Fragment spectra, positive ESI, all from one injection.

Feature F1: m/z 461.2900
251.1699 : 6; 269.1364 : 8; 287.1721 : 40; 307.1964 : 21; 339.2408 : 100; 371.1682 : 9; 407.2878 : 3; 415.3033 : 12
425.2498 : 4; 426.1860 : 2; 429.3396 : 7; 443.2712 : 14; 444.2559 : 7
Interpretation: Composition C27H41O6+; not identified further. A better scan would help confirm this. Some main peaks are unassigned, so the spectrum may be mixed. Eluted at 190 s.

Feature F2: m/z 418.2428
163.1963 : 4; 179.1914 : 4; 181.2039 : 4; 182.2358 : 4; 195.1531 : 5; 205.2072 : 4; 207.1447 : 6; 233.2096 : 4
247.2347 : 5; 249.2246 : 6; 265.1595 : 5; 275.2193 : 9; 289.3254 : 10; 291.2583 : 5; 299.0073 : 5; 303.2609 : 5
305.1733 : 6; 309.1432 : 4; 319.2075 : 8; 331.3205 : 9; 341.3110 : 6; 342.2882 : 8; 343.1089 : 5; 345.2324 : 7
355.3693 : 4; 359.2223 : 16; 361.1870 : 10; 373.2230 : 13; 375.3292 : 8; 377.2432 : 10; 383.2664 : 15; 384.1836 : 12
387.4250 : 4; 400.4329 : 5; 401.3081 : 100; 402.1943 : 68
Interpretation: Composition C20H36NO8+; not identified further. A better scan would help confirm this. Some main peaks are unassigned, so the spectrum may be mixed. Eluted at 210 s.

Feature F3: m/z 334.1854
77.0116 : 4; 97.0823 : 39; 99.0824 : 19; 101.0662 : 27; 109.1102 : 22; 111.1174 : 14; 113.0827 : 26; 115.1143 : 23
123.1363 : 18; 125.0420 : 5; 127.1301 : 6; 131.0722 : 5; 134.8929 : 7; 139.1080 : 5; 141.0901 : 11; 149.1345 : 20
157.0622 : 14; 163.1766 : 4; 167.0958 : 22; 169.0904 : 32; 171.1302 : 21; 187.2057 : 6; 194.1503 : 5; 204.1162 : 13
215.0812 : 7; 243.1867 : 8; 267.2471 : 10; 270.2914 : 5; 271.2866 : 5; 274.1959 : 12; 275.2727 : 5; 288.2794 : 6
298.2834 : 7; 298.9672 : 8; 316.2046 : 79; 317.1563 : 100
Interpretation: Composition C15H28NO7+; not identified further. A better scan would help confirm this. Some main peaks are unassigned, so the spectrum may be mixed. Eluted at 181 s.

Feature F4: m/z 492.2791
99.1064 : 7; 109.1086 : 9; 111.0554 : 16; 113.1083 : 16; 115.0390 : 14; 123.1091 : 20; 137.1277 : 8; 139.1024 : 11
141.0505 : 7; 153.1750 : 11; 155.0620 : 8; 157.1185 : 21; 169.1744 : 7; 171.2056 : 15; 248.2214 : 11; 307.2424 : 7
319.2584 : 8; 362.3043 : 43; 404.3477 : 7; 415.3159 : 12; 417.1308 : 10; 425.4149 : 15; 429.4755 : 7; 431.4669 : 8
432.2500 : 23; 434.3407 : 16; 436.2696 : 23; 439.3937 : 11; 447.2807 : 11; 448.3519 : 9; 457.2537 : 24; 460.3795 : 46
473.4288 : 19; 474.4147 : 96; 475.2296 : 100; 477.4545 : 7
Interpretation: Small ions: 115.0390 C5H7O3+, 111.0554 C5H7N2O+. Eluted at 183 s.

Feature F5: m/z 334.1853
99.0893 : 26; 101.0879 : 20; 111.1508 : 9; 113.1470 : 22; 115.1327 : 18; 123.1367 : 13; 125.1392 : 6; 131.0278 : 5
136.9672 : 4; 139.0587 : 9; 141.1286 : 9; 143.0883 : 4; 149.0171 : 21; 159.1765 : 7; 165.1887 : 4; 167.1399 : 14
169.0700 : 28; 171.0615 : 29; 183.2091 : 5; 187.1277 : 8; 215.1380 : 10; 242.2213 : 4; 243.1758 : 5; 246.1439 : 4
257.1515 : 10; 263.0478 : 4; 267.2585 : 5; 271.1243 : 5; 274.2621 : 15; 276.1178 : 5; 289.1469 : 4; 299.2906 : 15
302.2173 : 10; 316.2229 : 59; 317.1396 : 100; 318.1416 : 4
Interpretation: Composition C15H28NO7+; not identified further. A better scan would help confirm this. Some main peaks are unassigned, so the spectrum may be mixed. Eluted at 205 s.

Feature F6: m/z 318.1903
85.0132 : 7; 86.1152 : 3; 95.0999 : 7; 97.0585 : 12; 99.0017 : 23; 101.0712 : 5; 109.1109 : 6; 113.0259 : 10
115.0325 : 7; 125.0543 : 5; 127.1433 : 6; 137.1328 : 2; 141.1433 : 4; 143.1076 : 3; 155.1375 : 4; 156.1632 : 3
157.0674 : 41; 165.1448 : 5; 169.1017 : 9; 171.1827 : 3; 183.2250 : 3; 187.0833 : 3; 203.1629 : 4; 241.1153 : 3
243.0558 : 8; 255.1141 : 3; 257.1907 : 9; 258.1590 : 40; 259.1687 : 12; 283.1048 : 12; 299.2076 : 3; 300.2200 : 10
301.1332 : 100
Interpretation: Composition C15H28NO6+; not identified further. A better scan would help confirm this. Eluted at 206 s.

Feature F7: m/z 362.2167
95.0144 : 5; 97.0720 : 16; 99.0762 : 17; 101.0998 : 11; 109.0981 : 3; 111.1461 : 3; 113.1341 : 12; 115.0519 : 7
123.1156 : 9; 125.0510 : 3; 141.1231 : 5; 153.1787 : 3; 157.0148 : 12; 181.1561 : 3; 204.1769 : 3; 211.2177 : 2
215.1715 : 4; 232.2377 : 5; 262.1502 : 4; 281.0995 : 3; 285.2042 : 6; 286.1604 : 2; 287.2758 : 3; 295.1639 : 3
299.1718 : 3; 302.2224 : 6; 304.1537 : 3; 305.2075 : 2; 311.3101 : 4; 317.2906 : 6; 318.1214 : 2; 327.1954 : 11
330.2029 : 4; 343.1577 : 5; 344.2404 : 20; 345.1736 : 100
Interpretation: Composition C17H32NO7+; not identified further. A better scan would help confirm this. Eluted at 173 s.

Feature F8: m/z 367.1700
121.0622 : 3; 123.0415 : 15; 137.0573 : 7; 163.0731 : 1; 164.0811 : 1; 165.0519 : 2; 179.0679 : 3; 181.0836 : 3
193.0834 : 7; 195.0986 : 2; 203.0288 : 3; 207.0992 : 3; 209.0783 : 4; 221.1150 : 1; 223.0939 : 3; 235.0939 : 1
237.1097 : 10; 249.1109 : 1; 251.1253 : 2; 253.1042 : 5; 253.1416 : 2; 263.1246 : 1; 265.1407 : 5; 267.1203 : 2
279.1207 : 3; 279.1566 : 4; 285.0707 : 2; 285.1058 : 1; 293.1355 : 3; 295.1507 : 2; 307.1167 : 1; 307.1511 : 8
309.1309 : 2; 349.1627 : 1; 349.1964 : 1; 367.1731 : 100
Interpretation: Likely formula C17H28O7 ([M+Na]+, ion C17H28NaO7+). Eluted at 168 s.
Fragment ions: 367.1731 precursor | 349.1627 C17H26NaO6+ (H2O lost) | 309.1309 C14H22NaO6+ (C3H6O lost) | 307.1511 C15H24NaO5+ (C2H4O2 lost) | 295.1507 C14H24NaO5+ (C3H4O2 lost) | 293.1355 C14H22NaO5+ (C3H6O2 lost) | 279.1566 C14H24NaO4+ (C3H4O3 lost) | 279.1207 C13H20NaO5+ (C4H8O2 lost) | 267.1203 C12H20NaO5+ | 265.1407 C13H22NaO4+ | 263.1246 C13H20NaO4+ | 253.1416 C12H22NaO4+ | 253.1042 C11H18NaO5+ | 251.1253 C12H20NaO4+ | 249.1109 C14H17O4+ | 237.1097 C11H18NaO4+ | 235.0939 C11H16NaO4+ | 223.0939 C10H16NaO4+ | 221.1150 C11H18NaO3+ | 209.0783 C9H14NaO4+ | 207.0992 C10H16NaO3+ | 195.0986 C9H16NaO3+ | 193.0834 C9H14NaO3+ | 181.0836 C8H14NaO3+ | 179.0679 C8H12NaO3+ | 165.0519 C7H10NaO3+ | 163.0731 C8H12NaO2+ | 137.0573 C6H10NaO2+ | 123.0415 C5H8NaO2+ | 121.0622 C6H10NaO+

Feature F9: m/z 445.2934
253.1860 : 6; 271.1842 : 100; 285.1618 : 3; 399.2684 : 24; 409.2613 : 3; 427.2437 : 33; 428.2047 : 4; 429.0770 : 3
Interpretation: Composition C27H41O5+; not identified further. A better scan would help confirm this. Some main peaks are unassigned, so the spectrum may be mixed. Eluted at 197 s.

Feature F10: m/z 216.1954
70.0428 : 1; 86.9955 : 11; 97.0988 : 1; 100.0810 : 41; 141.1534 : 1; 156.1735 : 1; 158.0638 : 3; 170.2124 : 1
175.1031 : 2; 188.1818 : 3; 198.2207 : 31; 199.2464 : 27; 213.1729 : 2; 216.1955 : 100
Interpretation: Tentative composition C12H26NO2+. A better scan would help confirm this. Eluted at 201 s.

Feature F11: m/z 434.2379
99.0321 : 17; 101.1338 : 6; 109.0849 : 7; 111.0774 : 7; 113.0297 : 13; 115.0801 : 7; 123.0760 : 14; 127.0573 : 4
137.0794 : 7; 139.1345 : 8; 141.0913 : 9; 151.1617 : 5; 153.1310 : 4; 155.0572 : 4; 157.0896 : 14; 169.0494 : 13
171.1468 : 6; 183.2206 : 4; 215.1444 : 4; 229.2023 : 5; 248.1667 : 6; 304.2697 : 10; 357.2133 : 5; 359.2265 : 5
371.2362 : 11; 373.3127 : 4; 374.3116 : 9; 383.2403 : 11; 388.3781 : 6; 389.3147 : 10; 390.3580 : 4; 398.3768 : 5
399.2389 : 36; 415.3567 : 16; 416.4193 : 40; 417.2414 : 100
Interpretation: Tentative composition C20H36NO9+. A better scan would help confirm this. Some main peaks are unassigned, so the spectrum may be mixed. Eluted at 210 s.

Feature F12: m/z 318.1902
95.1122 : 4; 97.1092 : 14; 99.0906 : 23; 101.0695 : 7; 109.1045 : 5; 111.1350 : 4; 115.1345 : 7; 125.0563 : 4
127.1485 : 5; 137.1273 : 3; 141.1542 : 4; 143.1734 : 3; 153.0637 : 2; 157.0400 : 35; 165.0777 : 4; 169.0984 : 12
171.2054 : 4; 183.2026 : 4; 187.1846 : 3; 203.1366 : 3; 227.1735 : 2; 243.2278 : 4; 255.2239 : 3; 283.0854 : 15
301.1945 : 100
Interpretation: Composition C15H28NO6+; not identified further. A better scan would help confirm this. Some main peaks are unassigned, so the spectrum may be mixed. Eluted at 175 s.

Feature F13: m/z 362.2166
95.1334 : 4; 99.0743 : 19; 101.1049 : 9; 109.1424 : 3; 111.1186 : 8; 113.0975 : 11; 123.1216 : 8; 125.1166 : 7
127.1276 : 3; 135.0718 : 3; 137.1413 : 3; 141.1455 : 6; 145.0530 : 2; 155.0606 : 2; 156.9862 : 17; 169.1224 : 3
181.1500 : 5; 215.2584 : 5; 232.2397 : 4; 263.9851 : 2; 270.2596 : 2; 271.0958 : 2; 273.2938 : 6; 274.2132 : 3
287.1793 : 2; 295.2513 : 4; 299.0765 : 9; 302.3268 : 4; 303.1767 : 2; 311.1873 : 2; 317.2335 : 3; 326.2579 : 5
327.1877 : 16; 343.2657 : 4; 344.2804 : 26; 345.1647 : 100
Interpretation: Composition C17H32NO7+; not identified further. A better scan would help confirm this. Some main peaks are unassigned, so the spectrum may be mixed. Eluted at 205 s.

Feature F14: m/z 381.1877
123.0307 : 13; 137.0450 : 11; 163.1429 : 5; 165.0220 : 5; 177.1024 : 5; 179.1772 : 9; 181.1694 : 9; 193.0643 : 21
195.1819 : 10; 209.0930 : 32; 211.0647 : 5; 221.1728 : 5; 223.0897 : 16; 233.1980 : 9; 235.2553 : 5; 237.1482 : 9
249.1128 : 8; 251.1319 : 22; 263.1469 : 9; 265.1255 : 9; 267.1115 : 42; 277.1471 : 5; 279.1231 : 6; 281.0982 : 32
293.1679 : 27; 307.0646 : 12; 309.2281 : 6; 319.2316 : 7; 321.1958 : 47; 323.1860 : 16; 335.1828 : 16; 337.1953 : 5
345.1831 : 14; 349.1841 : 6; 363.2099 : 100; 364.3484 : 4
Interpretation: Tentative composition C18H30NaO7+. A better scan would help confirm this. Some main peaks are unassigned, so the spectrum may be mixed. Eluted at 172 s.

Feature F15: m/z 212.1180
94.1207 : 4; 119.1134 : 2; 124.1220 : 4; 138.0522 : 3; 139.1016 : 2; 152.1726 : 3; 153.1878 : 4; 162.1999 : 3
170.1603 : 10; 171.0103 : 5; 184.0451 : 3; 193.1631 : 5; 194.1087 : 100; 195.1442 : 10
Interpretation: Tentative composition C13H14N3+. A better scan would help confirm this. Eluted at 178 s.

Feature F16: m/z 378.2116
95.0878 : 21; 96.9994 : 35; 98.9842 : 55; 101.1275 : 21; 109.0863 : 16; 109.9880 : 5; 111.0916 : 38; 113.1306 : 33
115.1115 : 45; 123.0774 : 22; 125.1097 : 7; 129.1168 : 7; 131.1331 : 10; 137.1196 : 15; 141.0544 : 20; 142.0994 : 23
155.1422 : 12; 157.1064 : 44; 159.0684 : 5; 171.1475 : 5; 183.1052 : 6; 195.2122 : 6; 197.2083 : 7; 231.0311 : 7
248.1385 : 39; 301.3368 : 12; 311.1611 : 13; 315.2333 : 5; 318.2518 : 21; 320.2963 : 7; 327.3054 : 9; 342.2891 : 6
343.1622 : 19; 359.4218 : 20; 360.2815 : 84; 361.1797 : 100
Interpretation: Small ions: 141.0544 C7H9O3+, 115.1115 C7H15O+, 111.0916 C6H11N2+. Eluted at 189 s.

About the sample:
Organism: Homo sapiens
Instrument: LTQ Velos ETD
Sample: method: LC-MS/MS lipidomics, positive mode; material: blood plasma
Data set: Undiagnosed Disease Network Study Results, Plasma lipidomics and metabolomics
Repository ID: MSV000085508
